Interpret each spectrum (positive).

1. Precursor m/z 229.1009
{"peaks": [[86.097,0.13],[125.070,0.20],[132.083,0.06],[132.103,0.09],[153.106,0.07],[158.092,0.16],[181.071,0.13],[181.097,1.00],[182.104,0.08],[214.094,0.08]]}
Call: Tentatively cyclo(methionylpropyl), CSCCC1NC(=O)C2CCCN2C1=O or a related isomer (C10H16N2O2S, [M+H]+). Class: Carboxylic acids and derivatives. This scan alone may not settle the call. Retention time: 2.2 min.
Peak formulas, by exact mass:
- m/z 86.097 C5H12N+ (C5H5NO2S lost)
- m/z 125.070 C6H9N2O+ (C4H8OS lost)
- m/z 132.083 C6H14NS+ (C4H3NO2 lost)
- m/z 132.103 C6H14NO2+ (C4H3NS lost)
- m/z 181.097 C9H13N2O2+ (CH4S lost)
Candidates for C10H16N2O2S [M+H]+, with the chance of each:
- 58% cyclo(methionylpropyl), CSCCC1NC(=O)C2CCCN2C1=O
- 42% none of these

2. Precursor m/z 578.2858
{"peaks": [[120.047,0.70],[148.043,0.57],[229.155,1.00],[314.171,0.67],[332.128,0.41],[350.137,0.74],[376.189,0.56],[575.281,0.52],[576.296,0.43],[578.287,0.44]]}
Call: C24H44N5O9S+; most likely C24H43N5O9S as [M+H]+. No structure assigned. Retention time: 2.2 min.
Peak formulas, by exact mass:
- m/z 120.047 C4H10NOS+
- m/z 148.043 C5H10NO2S+
- m/z 229.155 C11H21N2O3+
- m/z 314.171 C14H24N3O5+
- m/z 332.128 C13H22N3O5S+
- m/z 350.137 C13H24N3O6S+
- m/z 376.189 C16H30N3O5S+
- m/z 578.287 C24H44N5O9S+ (precursor)
Candidates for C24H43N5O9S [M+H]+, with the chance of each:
- 7% CC(C)CC(NC(=O)C1CCCN1C(=O)C(CCS(C)=O)NC(=O)C(NC(=O)C(N)C(C)O)C(C)O)C(=O)O (in silico)
- 3% CCC(C)C(NC(=O)C1CCCN1C(=O)C(CCS(C)=O)NC(=O)C(NC(=O)C(N)C(C)O)C(C)O)C(=O)O (in silico)
- 90% none of these

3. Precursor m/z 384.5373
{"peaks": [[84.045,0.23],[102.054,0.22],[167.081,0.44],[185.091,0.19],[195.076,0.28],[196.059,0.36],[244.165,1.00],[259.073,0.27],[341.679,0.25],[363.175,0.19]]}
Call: Small ions: 102.054 C4H8NO2+, 84.045 C4H6NO+. Possible markers: 84.045 (glutamate or glutamine fragment). Retention time: 2.2 min.

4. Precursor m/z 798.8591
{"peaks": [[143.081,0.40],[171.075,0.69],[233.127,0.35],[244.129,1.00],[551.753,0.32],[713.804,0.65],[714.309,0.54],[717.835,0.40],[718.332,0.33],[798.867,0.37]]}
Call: Unknown. Retention time: 2.2 min.

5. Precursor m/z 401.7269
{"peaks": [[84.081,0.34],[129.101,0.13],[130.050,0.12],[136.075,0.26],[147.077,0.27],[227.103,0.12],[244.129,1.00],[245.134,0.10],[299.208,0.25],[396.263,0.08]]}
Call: Small ions: 130.050 C5H8NO3+, 84.081 C5H10N+. Possible markers: 84.081 (lysine or pipecolate immonium). Retention time: 2.2 min.

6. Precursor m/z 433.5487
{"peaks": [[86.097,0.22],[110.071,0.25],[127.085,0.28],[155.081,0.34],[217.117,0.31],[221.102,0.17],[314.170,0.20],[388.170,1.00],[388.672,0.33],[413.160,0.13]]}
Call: Small ions: 86.097 C5H12N+. Possible markers: 86.097 (leucine or isoleucine immonium). Retention time: 2.2 min.

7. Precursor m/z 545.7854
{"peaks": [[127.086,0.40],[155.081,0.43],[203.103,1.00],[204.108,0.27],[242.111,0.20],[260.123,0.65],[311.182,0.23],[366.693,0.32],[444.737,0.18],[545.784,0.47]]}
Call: No confident match or formula. Retention time: 2.2 min.

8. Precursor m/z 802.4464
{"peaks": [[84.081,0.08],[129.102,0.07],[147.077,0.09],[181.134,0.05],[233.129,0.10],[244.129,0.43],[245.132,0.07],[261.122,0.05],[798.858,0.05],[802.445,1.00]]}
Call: Tentatively CC(NC(=O)C(N)CCCCN)C(=O)NC(C(=O)N1CCCC1C(=O)NC(Cc1ccc(O)cc1)C(=O)N1CCCC1C(=O)NC(CCC(N)=O)C(=O)O)C(C)C or a related isomer (C38H59N9O10, [M+H]+). Retention time: 2.2 min.
Peak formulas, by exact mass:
- m/z 84.081 C5H10N+
- m/z 129.102 C6H13N2O+
- m/z 147.077 C5H11N2O3+
- m/z 181.134 C10H17N2O+
- m/z 233.129 C13H17N2O2+
- m/z 261.122 C14H17N2O3+
- m/z 802.445 C38H60N9O10+ (precursor)
Candidates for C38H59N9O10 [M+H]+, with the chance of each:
- 53% CC(NC(=O)C(N)CCCCN)C(=O)NC(C(=O)N1CCCC1C(=O)NC(Cc1ccc(O)cc1)C(=O)N1CCCC1C(=O)NC(CCC(N)=O)C(=O)O)C(C)C
- 47% none of these

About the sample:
Organism listed for the study: Homo sapiens
Acquired on: maXis
Sample metadata: medium: brain heart infusion broth; setting: aerobic; material: culture supernatant; extract: SPE, 100% methanol elution; method: C18 reverse phase, positive ESI, maXis Impact HD; strain: Staphylococcus epidermidis M23864:W2
Dataset: HMP cultures full set
Repository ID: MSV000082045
